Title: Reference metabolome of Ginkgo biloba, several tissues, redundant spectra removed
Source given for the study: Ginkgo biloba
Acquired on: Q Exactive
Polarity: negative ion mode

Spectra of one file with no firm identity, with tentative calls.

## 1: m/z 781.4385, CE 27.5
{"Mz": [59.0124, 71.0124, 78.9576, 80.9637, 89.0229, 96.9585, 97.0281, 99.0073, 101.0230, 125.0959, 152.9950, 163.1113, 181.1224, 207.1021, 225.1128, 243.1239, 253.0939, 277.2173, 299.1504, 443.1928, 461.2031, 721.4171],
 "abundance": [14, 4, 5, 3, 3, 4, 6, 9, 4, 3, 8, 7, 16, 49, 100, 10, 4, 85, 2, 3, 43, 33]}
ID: Tentative composition C41H65O14-.
Peaks: 721.4171 = C39H61O12- loss of C2H4O2 | 461.2031 = C21H33O11- | 277.2173 = C18H29O2- | 243.1239 = C12H19O5- | 225.1128 = C12H17O4- | 207.1021 = C12H15O3-

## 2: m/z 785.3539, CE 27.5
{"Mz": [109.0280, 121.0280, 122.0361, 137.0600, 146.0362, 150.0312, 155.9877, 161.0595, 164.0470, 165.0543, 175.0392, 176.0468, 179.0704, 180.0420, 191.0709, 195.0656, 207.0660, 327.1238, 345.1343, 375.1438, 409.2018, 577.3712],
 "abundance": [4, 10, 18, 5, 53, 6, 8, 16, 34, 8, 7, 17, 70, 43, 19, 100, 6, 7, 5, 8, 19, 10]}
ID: By mass alone: 150.0312 C6H4N3O2-, 122.0361 C5H4N3O-. Formula: undetermined. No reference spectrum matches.

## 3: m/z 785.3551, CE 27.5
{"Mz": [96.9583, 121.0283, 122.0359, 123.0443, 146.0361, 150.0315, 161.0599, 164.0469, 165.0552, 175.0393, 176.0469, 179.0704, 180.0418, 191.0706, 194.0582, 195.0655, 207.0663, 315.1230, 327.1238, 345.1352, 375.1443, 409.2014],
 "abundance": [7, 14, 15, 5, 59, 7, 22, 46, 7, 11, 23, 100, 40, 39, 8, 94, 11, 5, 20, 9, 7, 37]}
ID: By mass alone: 150.0315 C6H4N3O2-, 122.0359 C5H4N3O-. Formula: undetermined. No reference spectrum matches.
